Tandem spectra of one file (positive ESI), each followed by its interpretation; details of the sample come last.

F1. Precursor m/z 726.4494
- HIGH: 133.086 [C6H13O3+] 177.112 [C8H17O4+] 89.060 [C4H9O2+]
- MID: 709.421 [C31H65O17+ (NH3 lost)] 129.103 145.086 [C7H13O3+] 221.138 [C10H21O5+] 710.427
- LOW: 189.112 [C9H17O4+] 134.089 87.044 [C4H7O2+] 136.077 101.060 [C5H9O2+] 277.166 [C13H25O6+] 726.448 [C31H68NO17+ (precursor)] 175.097 [C8H15O4+] 233.136 244.130 120.080 133.061 279.136 [C19H19O2+] 321.190 [C15H29O7+] 226.119
Assignment: C31H68NO17+; most likely C31H64O17 as [M+NH4]+. No structure assigned. Retention time: 218 s.
Structure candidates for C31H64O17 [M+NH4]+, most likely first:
  0.10 OCCOCCOCCOCCOCCOCCOCCOCC(O)COCCOCCOCCOCCOCCOCCOCCO (in silico)
  0.90 other

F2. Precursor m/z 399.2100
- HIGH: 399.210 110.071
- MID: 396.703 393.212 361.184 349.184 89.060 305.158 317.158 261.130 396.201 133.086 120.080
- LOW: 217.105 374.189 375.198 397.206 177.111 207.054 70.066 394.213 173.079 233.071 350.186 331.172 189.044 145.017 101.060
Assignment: By mass alone: 89.060 C4H9O2+, 70.066 C4H8N+. Commonly read as 89.060 (polyethylene glycol unit), 70.066 (proline immonium), though other structures fit. No formula scored well. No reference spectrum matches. Retention time: 221 s.

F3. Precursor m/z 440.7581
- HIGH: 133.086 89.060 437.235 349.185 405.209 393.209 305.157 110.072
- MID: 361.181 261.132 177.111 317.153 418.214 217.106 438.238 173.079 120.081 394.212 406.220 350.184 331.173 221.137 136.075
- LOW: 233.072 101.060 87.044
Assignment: By mass alone: 89.060 C4H9O2+, 87.044 C4H7O2+. Commonly read as 89.060 (polyethylene glycol unit), though other structures fit. No formula scored well. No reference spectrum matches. Retention time: 229 s.

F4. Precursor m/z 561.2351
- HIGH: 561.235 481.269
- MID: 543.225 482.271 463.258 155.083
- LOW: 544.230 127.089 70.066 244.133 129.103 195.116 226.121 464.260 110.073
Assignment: Neutral losses: H2O to 543.225, H3PO4 to 463.258. By mass alone: 70.066 C4H8N+. Formula candidates: C23H38N4O10P+, score 0.16. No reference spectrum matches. Retention time: 183 s.

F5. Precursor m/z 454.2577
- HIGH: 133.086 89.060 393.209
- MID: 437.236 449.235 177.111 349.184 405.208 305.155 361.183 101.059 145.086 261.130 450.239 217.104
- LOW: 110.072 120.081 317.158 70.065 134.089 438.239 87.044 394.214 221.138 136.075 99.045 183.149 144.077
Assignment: By mass alone: 89.060 C4H9O2+, 87.044 C4H7O2+, 70.065 C4H8N+. Commonly read as 89.060 (polyethylene glycol unit), though other structures fit. No formula scored well. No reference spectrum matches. Retention time: 231 s.

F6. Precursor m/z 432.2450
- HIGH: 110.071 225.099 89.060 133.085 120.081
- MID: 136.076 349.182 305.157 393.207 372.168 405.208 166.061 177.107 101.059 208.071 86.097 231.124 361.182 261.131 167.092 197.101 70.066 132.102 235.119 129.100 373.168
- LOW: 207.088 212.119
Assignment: Neutral losses: C3H9N to 373.168. By mass alone: 89.060 C4H9O2+, 86.097 C5H12N+, 70.066 C4H8N+. Commonly read as 89.060 (polyethylene glycol unit), 86.097 (leucine or isoleucine immonium), though other structures fit. No formula scored well. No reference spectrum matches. Retention time: 229 s.

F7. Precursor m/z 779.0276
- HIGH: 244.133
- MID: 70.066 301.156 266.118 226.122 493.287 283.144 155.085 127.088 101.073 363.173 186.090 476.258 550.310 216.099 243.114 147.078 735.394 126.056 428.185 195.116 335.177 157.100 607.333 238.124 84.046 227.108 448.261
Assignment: By mass alone: 127.088 C6H11N2O+, 101.073 C4H9N2O+, 84.046 C4H6NO+, 70.066 C4H8N+. Commonly read as 70.066 (proline immonium), though other structures fit. No formula scored well. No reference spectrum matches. Retention time: 178 s.

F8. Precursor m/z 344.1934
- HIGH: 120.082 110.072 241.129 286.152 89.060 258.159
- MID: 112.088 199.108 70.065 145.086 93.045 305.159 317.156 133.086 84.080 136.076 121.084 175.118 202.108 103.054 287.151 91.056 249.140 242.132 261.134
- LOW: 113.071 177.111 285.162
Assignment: By mass alone: 89.060 C4H9O2+, 84.080 C5H10N+, 70.065 C4H8N+. Commonly read as 89.060 (polyethylene glycol unit), 84.080 (lysine or pipecolate immonium), 70.065 (proline immonium), though other structures fit. No formula scored well. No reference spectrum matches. Retention time: 213 s.

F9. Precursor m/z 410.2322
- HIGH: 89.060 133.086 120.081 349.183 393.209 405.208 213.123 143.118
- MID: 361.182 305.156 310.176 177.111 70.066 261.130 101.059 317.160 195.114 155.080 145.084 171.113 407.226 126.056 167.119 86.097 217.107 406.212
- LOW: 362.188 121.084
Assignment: By mass alone: 89.060 C4H9O2+, 86.097 C5H12N+, 70.066 C4H8N+. Commonly read as 89.060 (polyethylene glycol unit), 70.066 (proline immonium), though other structures fit. Formula candidates: C17H36N3O6S+, score 0.45. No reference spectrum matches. Retention time: 225 s.

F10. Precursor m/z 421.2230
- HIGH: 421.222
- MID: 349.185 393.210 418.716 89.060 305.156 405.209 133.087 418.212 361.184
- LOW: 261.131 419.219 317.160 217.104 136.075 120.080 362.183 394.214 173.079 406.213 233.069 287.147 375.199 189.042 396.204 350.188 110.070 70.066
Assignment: By mass alone: 89.060 C4H9O2+, 70.066 C4H8N+. Commonly read as 89.060 (polyethylene glycol unit), though other structures fit. No formula scored well. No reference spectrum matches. Retention time: 225 s.

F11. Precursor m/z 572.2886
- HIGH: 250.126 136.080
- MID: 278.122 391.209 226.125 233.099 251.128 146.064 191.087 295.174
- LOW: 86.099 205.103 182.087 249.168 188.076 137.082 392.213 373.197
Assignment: Formula candidates: C28H46NO9S+, score 0.18. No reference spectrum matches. Retention time: 198 s.

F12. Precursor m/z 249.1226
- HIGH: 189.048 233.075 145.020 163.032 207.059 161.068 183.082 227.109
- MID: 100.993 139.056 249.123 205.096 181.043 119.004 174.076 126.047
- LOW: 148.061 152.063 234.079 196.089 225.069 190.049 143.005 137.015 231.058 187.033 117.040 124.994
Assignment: Likely calcium adduct ion: CaC10H24NOCl+. Retention time: 199 s.

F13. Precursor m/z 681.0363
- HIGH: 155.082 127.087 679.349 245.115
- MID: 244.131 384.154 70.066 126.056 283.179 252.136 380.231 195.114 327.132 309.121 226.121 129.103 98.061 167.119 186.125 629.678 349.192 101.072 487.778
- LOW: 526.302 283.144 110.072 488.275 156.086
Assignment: By mass alone: 101.072 C4H9N2O+, 70.066 C4H8N+. Commonly read as 70.066 (proline immonium), though other structures fit. No formula scored well. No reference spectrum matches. Retention time: 167 s.

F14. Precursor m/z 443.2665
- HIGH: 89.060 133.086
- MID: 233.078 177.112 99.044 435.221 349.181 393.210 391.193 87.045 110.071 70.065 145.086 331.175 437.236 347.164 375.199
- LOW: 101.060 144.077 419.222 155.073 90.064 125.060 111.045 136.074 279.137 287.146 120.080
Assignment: By mass alone: 89.060 C4H9O2+, 87.045 C4H7O2+, 70.065 C4H8N+. Commonly read as 89.060 (polyethylene glycol unit), though other structures fit. No formula scored well. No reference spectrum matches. Retention time: 232 s.

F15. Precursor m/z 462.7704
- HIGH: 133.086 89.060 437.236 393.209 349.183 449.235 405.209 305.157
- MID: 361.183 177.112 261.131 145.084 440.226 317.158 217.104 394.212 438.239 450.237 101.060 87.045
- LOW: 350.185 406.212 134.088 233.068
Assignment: By mass alone: 89.060 C4H9O2+, 87.045 C4H7O2+. Commonly read as 89.060 (polyethylene glycol unit), though other structures fit. No formula scored well. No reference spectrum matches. Retention time: 231 s.

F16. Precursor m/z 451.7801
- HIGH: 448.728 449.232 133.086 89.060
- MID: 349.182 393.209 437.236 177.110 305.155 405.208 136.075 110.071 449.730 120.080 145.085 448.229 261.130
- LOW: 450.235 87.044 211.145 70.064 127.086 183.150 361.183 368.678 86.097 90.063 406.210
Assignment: By mass alone: 89.060 C4H9O2+, 87.044 C4H7O2+, 86.097 C5H12N+, 70.064 C4H8N+. Commonly read as 89.060 (polyethylene glycol unit), though other structures fit. No formula scored well. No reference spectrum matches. Retention time: 232 s.

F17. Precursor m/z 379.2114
- HIGH: 232.142 [C8H18N5O3+]
- MID: 379.211 [C17H27N6O4+ (precursor)] 197.105 [C8H13N4O2+] 120.082 [C8H10N+] 140.083 305.162 [C15H21N4O3+ (C2H6N2O lost)] 158.093 [C6H12N3O2+] 233.145 115.088 [C5H11N2O+] 112.088 [C5H10N3+]
- LOW: 215.114 [C8H15N4O3+] 173.094 [C7H13N2O3+] 172.110 70.066 [C4H8N+] 155.083 [C7H11N2O2+] 127.087 [C6H11N2O+] 152.083 [C7H10N3O+] 116.071 [C5H10NO2+] 166.089 [C9H12NO2+] 175.119 [C6H15N4O2+] 214.132 110.073 169.108 [C7H13N4O+] 262.158 [C14H20N3O2+] 180.077 [C8H10N3O2+]
Assignment: [M+H]+ of C17H26N6O4; a weak lead is Gly-Arg-Phe, NCC(=O)NC(CCCN=C(N)N)C(=O)NC(Cc1ccccc1)C(=O)O or something close to it. Retention time: 166 s.
Structure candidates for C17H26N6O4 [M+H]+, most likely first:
  0.51 Gly-Arg-Phe, NCC(=O)NC(CCCN=C(N)N)C(=O)NC(Cc1ccccc1)C(=O)O
  0.49 other

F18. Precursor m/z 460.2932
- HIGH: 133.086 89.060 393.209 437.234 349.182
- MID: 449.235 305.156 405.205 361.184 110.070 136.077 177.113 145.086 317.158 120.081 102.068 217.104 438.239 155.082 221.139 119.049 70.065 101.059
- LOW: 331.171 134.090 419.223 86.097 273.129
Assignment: By mass alone: 89.060 C4H9O2+, 86.097 C5H12N+, 70.065 C4H8N+. Commonly read as 89.060 (polyethylene glycol unit), though other structures fit. No formula scored well. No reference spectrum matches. Retention time: 232 s.

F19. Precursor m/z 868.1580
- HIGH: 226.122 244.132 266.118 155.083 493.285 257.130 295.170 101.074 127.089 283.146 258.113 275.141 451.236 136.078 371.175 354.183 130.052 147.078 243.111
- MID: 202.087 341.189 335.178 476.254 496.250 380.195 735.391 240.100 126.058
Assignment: No formula scored well. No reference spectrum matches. Retention time: 179 s.

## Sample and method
Source: Homo sapiens
Instrument: maXis
Run details: time: time point 9; extract: methanol; material: saliva
Project: SEED - Saliva Metabolomics
Tags: SEED, Saliva
Accession: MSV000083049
